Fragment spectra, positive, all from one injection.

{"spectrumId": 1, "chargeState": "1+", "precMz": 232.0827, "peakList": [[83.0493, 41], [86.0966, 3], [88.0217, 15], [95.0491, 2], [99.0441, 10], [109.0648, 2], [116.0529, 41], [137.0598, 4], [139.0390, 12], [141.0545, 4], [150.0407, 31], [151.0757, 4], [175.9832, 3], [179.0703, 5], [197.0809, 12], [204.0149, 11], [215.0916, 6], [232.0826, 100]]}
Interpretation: Ranked ion formulas (unconfirmed): C10H18NOS2+, score 0.18. By mass alone: 141.0545 C7H9O3+, 139.0390 C7H7O3+, 99.0441 C5H7O2+, 86.0966 C5H12N+, 83.0493 C5H7O+. Retention 2.5 min.

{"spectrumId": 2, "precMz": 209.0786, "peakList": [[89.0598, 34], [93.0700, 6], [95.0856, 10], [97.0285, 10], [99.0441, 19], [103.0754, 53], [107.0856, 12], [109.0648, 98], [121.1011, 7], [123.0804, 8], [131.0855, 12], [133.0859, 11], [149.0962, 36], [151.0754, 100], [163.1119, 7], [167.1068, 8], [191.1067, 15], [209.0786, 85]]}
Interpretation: Likely formula C9H14O4 ([M+Na]+, ion C9H14NaO4+). This ion alone may not settle the call. (p = 0.80). Retention 2.9 min.

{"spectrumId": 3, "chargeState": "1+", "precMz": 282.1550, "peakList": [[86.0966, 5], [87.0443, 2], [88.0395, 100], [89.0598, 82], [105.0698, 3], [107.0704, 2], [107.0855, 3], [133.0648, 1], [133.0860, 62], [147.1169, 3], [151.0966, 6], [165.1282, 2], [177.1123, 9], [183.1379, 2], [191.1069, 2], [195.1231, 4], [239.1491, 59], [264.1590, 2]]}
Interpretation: [M+H]+ of C11H23NO7; best candidate, uncertain: NC(=O)OCCOCCOCCOCCOCCO. Class: Carboxylic acids and derivatives. (p = 0.68). Retention 2.9 min.
Chance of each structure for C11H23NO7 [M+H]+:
- NC(=O)OCCOCCOCCOCCOCCO (0.68)
- not listed (0.32)

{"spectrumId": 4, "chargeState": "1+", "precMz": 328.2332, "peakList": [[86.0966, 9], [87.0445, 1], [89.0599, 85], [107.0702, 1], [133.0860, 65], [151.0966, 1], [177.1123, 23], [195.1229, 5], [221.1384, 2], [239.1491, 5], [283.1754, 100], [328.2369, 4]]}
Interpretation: [M+NH4]+ of C14H30O7; best candidate, uncertain: CCOCCOCCOCCOCCOCCOCCO. Class: Organooxygen compounds. (p = 0.63). Retention 3.0 min.
Chance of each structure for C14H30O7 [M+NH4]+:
- CCOCCOCCOCCOCCOCCOCCO (0.63)
- not listed (0.37)

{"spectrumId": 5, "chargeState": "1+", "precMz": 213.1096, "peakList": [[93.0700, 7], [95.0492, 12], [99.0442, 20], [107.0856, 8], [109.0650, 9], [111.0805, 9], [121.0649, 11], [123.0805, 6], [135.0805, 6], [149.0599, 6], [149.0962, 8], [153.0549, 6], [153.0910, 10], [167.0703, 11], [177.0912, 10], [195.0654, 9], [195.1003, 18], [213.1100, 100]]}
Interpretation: By mass alone: 167.0703 C9H11O3+, 153.0549 C8H9O3+. Retention 2.8 min.

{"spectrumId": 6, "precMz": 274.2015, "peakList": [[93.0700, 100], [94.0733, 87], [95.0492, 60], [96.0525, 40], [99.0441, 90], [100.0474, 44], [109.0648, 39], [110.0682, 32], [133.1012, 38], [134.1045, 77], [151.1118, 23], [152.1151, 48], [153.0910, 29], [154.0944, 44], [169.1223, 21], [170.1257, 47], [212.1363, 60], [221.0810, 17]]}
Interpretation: Best ion formula, uncertain: C14H28NO4+. Much of the strong signal is not assigned to this ion. Retention 3.0 min.

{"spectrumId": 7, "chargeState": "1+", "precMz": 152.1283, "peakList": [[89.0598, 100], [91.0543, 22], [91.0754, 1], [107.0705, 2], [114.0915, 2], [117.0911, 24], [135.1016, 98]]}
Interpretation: Likely 2-(2-Ethoxyethoxy)ethanol, CCOCCOCCO (C6H14O3, [M+NH4]+). Class: Organooxygen compounds. (p = 0.77). Retention 2.4 min.
Chance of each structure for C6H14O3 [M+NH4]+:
- 2-(2-Ethoxyethoxy)ethanol, CCOCCOCCO (0.77)
- not listed (0.23)

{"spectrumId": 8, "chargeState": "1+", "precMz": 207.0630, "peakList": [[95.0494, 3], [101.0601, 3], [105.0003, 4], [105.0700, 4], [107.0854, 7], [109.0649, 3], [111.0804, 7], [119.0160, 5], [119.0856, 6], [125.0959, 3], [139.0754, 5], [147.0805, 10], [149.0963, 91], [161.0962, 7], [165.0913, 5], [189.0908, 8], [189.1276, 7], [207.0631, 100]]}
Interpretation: The ion is C9H12NaO4+. This ion alone may not settle the call. Retention 2.3 min.

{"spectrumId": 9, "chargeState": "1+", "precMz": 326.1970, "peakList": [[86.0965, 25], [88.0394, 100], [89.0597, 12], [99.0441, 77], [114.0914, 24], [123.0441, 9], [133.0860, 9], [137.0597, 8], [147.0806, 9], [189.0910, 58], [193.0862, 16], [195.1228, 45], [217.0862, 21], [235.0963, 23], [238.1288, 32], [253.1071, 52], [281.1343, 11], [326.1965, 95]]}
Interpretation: Best ion formula, uncertain: C17H28NO5+. (p = 0.54). Retention 2.7 min.

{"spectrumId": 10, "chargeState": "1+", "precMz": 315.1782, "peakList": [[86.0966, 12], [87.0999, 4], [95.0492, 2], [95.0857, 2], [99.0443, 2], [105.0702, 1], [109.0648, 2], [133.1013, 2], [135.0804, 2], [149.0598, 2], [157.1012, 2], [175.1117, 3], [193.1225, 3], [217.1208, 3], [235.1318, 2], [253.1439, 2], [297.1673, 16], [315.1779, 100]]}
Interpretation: Neutral losses: H2O to 297.1673. By mass alone: 157.1012 C12H13+, 109.0648 C7H9O+, 99.0443 C5H7O2+, 95.0857 C7H11+, 86.0966 C5H12N+. Possible markers: 86.0966 (leucine or isoleucine immonium). Retention 2.6 min.

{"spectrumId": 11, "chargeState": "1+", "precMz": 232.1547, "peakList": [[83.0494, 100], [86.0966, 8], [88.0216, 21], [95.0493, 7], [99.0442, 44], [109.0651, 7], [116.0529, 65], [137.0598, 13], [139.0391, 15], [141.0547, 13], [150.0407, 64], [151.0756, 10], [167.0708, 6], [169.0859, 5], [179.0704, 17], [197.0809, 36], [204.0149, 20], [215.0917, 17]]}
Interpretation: Best ion formula, uncertain: C11H22NO4+. Retention 2.5 min.

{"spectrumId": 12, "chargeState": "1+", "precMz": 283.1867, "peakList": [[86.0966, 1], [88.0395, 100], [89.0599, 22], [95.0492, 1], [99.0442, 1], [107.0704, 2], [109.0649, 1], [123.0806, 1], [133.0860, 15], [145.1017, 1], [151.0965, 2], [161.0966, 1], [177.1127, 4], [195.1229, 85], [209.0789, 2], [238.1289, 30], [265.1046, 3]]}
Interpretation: Ranked ion formulas (unconfirmed): C11H27N2O6+, score 0.80. Neutral losses: C2H7N to 238.1289. By mass alone: 89.0599 C4H9O2+. Possible markers: 89.0599 (polyethylene glycol unit). Retention 2.3 min.

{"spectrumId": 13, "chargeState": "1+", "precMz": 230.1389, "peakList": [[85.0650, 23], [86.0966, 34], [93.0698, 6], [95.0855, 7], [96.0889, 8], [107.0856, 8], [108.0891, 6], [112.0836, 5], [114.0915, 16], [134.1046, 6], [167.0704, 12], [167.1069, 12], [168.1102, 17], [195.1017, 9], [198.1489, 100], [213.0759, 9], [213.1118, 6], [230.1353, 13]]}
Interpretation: The ion is C11H20NO4+. Retention 2.8 min.

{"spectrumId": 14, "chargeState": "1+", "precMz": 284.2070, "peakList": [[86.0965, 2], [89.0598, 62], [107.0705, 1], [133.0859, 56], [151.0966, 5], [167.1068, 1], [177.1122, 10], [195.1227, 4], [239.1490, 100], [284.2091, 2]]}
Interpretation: [M+NH4]+ of C12H26O6; best candidate, uncertain: 3,6,9,12,15-Pentaoxaheptadecan-1-ol, CCOCCOCCOCCOCCOCCO. Class: Organooxygen compounds. (p = 0.55). Retention 2.5 min.
Chance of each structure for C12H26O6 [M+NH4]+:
- 3,6,9,12,15-Pentaoxaheptadecan-1-ol, CCOCCOCCOCCOCCOCCO (0.55)
- not listed (0.45)

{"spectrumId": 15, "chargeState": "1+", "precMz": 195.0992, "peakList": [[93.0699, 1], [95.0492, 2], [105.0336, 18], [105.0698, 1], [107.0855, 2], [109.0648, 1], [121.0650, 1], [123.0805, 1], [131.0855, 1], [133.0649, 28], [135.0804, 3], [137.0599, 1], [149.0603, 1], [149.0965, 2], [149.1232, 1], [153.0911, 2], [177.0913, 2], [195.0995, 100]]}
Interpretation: The ion is C9H16NaO3+. This ion alone may not settle the call. Retention 2.9 min.

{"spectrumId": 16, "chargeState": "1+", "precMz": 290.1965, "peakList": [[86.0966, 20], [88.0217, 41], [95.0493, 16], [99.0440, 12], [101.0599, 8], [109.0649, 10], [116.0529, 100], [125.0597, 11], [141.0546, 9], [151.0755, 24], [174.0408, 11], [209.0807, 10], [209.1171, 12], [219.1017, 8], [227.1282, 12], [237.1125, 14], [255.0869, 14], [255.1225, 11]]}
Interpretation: Best ion formula, uncertain: C14H28NO5+. The call may need more than this one scan. Retention 2.6 min.

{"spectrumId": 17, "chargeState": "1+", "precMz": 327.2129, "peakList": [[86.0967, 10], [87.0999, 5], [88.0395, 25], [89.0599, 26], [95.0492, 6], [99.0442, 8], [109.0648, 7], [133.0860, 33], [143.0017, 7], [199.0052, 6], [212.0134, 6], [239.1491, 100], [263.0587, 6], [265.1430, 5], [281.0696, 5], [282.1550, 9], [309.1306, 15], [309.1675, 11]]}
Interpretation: Likely formula C13H27NO7 ([M+NH4]+, ion C13H31N2O7+). (p = 0.74). Retention 2.9 min.

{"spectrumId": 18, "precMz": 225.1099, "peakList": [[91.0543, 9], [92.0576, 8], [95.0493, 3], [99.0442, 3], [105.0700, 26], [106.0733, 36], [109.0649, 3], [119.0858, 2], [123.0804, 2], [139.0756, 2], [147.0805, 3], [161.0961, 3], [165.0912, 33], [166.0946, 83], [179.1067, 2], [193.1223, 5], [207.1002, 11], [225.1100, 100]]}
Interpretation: Best ion formula, uncertain: C10H18NaO4+. This scan alone may not settle the call. Retention 3.0 min.

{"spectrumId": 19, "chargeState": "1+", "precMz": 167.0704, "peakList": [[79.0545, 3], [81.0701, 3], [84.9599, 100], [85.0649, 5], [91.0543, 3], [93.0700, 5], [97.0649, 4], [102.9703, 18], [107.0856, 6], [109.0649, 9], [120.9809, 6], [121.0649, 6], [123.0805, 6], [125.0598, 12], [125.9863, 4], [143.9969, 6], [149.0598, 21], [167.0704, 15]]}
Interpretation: Likely formula C9H10O3 ([M+H]+, ion C9H11O3+). Much of the strong signal is not assigned to this ion. Retention 2.8 min.

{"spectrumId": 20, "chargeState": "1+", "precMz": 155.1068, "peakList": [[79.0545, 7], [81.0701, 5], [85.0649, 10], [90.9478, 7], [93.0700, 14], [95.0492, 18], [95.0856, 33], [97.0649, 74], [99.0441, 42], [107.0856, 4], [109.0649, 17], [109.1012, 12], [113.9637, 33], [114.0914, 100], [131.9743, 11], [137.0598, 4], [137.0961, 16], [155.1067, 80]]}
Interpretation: Likely formula C9H14O2 ([M+H]+, ion C9H15O2+). (p = 0.77). Retention 2.7 min.

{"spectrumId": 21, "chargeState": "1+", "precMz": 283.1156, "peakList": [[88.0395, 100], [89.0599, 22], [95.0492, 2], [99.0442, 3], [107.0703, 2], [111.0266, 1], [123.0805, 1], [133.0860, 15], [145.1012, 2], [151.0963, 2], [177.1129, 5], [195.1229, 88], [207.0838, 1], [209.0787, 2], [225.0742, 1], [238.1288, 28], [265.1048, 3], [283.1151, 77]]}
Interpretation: Best ion formula, uncertain: C12H20NaO6+. The call may need more than this one scan. Retention 2.3 min.

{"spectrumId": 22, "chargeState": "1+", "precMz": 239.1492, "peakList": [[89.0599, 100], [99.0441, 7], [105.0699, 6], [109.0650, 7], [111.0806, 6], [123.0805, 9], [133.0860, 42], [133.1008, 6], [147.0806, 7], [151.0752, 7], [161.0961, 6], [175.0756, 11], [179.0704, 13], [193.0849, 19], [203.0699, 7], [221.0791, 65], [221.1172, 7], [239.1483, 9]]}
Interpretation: [M+H]+ of C10H22O6; best candidate, uncertain: pentaethylene glycol, OCCOCCOCCOCCOCCO. (p = 0.51). Retention 2.9 min.
Chance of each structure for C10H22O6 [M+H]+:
- pentaethylene glycol, OCCOCCOCCOCCOCCO (0.51)
- not listed (0.49)

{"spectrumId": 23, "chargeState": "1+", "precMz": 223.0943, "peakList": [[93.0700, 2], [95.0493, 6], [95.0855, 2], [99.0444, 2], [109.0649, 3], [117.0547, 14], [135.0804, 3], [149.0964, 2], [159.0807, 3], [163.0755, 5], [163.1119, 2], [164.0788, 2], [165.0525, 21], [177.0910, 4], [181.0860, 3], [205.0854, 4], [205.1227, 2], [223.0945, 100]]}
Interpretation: Likely formula C10H16O4 ([M+Na]+, ion C10H16NaO4+). (p = 0.90). Retention 2.9 min.

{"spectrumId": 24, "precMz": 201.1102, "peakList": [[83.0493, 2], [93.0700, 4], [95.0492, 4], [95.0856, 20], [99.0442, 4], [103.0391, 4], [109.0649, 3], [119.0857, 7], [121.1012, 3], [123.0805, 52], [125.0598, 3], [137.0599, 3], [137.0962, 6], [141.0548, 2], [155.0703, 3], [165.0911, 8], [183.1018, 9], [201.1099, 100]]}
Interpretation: Ranked ion formulas (unconfirmed): C8H18NaO4+, score 0.24. By mass alone: 155.0703 C8H11O3+, 125.0598 C7H9O2+. Retention 2.7 min.

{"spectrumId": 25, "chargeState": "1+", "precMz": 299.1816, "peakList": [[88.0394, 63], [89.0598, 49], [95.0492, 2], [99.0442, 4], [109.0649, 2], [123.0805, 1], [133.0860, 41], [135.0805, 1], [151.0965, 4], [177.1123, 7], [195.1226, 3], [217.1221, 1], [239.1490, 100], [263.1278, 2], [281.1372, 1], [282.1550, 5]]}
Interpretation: Likely NC(=O)OCCOCCOCCOCCOCCO (C11H23NO7, [M+NH4]+). (p = 0.74). Retention 2.9 min.
Chance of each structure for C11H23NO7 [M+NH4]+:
- NC(=O)OCCOCCOCCOCCOCCO (0.74)
- not listed (0.26)

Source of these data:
Acquired on: Q Exactive
Sample metadata: run type: blank
Data set: DOM - Patagonia Fjord
Accession: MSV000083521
